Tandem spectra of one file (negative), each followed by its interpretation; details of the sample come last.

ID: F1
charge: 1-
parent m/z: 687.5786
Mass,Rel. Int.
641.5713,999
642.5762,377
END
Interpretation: Reads as inorganic or metal-containing ion. (p = 0.80). Elutes at 9.6 min.

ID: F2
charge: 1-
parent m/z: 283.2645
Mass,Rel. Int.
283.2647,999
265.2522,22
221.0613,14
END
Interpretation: Composition C18H35O2-; not identified further. A better scan would help confirm this. Elutes at 10.0 min.

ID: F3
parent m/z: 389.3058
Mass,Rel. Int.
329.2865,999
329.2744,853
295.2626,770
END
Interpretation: Composition C25H41O3-; not identified further. A better scan would help confirm this. Elutes at 10.1 min.

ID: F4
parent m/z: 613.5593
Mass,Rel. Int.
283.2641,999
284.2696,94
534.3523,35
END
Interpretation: Candidate ion formulas, none certain: C41H73O3- 0.20. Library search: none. Elutes at 9.9 min.

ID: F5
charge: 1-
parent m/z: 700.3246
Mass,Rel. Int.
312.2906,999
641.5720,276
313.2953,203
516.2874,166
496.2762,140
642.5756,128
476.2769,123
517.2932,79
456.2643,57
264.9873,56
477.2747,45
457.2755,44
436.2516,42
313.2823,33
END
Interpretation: Formula: undetermined. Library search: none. Elutes at 9.9 min.

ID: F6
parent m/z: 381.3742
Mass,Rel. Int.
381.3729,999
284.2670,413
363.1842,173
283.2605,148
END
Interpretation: Likely formula C25H50O2 ([M-H]-, ion C25H49O2-). Elutes at 10.0 min.

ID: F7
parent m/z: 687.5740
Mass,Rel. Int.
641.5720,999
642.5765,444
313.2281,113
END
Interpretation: Reads as inorganic or metal-containing ion. (p = 0.80). Elutes at 10.1 min.

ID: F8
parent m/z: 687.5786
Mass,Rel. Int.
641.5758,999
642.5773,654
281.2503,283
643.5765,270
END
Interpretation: Reads as inorganic or metal-containing ion. (p = 0.80). Elutes at 9.6 min.

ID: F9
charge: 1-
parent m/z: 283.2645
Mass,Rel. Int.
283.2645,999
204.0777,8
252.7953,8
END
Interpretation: Composition C18H35O2-; not identified further. Possibly formed in the source. Elutes at 9.9 min.

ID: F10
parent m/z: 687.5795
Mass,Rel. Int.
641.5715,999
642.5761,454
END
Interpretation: Reads as inorganic or metal-containing ion. (p = 0.80). Elutes at 9.6 min.

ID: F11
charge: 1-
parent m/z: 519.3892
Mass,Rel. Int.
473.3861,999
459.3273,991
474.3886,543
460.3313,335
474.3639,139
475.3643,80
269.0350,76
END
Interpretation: Ion formula probably C28H55O8-. A better scan would help confirm this. Elutes at 9.9 min.

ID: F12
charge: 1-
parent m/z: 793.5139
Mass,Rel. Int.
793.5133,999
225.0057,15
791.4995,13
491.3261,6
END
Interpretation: Ion formula probably C41H77O12S-. A better scan would help confirm this. Elutes at 10.0 min.

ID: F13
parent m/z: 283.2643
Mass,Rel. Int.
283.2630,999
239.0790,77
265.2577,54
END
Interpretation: Composition C18H35O2-; not identified further. A better scan would help confirm this. Elutes at 9.9 min.

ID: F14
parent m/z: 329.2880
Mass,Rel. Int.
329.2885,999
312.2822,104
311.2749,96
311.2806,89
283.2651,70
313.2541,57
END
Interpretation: Ion formula probably C20H41OS-. A better scan would help confirm this. Elutes at 9.7 min.

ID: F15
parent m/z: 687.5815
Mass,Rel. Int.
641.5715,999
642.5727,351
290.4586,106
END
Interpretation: Reads as inorganic or metal-containing ion. (p = 0.80). Elutes at 10.2 min.

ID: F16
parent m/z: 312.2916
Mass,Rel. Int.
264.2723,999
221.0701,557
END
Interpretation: Ion formula probably C19H38NO2-. A better scan would help confirm this. Elutes at 9.8 min.

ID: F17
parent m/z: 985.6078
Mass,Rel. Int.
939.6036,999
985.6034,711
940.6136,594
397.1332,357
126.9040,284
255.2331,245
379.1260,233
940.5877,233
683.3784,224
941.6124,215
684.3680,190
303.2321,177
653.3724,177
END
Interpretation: Precursor loses CH3NO to 940.5877, CH2O2 to 939.6036. Formula: undetermined. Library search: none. Elutes at 9.9 min.

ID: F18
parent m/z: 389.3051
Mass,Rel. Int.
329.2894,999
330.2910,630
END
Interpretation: Ion formula probably C25H41O3-. A better scan would help confirm this. Much of the strong signal is not assigned to this ion. Elutes at 10.3 min.

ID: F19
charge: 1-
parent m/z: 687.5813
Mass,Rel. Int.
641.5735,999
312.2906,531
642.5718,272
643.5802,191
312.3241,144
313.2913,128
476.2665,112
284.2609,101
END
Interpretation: Reads as inorganic or metal-containing ion. (p = 0.80). Elutes at 10.0 min.

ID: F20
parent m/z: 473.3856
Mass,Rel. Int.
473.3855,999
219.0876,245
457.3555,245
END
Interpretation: Ion formula probably C27H53O6-. This ion alone may not settle the call. (p = 0.73). Elutes at 10.0 min.
Assigned peaks: 219.0876: C9H15O6- | 457.3555: C26H49O6- loss of CH4 | 473.3855: precursor

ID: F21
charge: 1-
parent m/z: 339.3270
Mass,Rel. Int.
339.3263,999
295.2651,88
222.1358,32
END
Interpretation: Likely formula C22H44O2 ([M-H]-, ion C22H43O2-). A better scan would help confirm this. (p = 0.78). Elutes at 9.8 min.
Possible structures for C22H44O2 [M-H]- (probability): behenic-acid, CCCCCCCCCCCCCCCCCCCCCC(=O)O 0.39 | not listed 0.61
Assigned peaks: 295.2651: C19H35O2- loss of C3H8 | 339.3263: precursor

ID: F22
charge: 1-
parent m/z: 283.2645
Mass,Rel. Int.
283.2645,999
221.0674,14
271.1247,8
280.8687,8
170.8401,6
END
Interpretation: Composition C18H35O2-; not identified further. Elutes at 10.0 min.

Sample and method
Source: Asparagopsis taxiformis
Instrument: Bruker timsTOF
Time: Summer
Material: gametophyte thalli
Sampling year: 2021
Sample: temp: 29; chromatography: Reversed phase; Phenomenex Kinetex C18 (50 x 2.1mm,1.7um)
Data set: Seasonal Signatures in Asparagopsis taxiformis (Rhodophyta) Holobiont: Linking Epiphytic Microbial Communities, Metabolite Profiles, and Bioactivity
